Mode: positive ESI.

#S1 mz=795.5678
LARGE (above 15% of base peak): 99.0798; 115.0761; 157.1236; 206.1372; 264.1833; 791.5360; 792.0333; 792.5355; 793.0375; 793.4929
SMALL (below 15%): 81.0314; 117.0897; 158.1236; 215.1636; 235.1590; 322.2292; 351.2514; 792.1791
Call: Low-mass fragments fit 115.0761 C6H11O2+. RT = 565 s

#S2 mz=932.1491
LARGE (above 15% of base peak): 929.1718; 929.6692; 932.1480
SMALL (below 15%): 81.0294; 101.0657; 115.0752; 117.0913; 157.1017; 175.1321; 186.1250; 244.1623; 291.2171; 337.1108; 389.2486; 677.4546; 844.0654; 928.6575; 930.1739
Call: Low-mass fragments fit 157.1017 C12H13+, 117.0913 C6H13O2+. RT = 566 s

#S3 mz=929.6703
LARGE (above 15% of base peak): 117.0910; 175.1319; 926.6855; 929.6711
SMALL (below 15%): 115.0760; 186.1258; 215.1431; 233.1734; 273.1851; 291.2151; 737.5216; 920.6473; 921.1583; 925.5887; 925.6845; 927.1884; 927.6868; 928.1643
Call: Low-mass fragments fit 117.0910 C6H13O2+, 115.0760 C6H11O2+. RT = 567 s

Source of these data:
Acquired on: maXis
Run type: blank
Project: Danone fermentation study
MassIVE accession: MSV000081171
